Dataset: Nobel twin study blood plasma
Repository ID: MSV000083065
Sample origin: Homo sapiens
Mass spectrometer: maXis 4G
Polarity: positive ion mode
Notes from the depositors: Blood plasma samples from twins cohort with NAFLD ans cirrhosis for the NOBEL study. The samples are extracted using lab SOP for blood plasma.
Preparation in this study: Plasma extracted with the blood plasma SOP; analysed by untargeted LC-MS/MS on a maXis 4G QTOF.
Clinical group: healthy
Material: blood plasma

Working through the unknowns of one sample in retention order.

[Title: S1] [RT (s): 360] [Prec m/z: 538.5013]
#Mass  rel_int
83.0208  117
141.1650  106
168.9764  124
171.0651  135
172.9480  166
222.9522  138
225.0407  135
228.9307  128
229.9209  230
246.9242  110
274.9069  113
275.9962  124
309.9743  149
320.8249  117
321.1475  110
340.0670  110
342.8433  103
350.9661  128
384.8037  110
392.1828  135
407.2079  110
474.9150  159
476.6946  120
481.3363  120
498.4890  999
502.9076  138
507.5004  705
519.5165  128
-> Reads as inorganic or metal-containing ion. Estimated probability 0.65.

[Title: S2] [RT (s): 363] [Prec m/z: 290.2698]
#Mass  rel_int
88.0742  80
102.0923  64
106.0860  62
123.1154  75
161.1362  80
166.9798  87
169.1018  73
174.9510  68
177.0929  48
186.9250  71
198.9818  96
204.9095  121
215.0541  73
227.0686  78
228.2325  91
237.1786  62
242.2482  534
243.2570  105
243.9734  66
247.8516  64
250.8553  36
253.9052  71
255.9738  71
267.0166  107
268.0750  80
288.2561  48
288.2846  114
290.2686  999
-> Tentative composition C16H36NO3+. A better scan would help confirm this.

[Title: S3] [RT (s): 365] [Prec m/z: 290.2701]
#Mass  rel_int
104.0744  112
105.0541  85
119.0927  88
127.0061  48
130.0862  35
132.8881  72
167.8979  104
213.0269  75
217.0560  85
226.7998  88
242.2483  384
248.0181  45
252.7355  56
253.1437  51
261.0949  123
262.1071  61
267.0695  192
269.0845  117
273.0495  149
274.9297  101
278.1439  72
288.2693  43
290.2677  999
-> Tentative composition C16H36NO3+. A better scan would help confirm this.

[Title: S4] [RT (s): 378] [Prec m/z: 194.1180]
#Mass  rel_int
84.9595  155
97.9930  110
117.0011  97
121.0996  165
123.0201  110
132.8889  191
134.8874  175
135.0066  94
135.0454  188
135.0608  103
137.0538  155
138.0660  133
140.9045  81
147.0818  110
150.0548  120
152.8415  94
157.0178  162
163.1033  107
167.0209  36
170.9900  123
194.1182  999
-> Tentative composition C11H16NO2+. A better scan would help confirm this.

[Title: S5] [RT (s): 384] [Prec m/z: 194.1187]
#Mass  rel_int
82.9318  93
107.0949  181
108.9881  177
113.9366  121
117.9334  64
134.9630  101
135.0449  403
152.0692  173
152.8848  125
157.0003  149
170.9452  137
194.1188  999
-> Tentative composition C11H16NO2+. A better scan would help confirm this.

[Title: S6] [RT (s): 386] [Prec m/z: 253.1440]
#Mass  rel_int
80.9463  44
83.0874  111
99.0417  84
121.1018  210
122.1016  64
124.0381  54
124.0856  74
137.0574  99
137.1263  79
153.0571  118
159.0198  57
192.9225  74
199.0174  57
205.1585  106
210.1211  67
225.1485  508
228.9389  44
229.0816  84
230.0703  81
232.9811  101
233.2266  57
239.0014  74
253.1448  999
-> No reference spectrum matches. No formula scored well. Mass differences fit CO to 225.1485, C5H8O4 to 121.1018.

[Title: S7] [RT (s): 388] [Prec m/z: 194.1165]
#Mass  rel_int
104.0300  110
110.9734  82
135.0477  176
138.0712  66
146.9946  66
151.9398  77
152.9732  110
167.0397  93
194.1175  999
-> Tentative composition C11H16NO2+. A better scan would help confirm this.

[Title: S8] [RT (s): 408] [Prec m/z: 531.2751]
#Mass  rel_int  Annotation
107.0868  30
118.0853  57
119.0859  999  C9H11+
120.0904  60
133.0650  116  C9H9O+
263.1277  64  C15H19O4+
264.1353  31
397.2019  46  C19H34NaO5S+
411.1822  32
531.2755  118  C28H44NaO6S+ precursor
-> Tentative composition C28H44NaO6S+. Another ion of the same compound would help confirm this. Estimated probability 0.69.
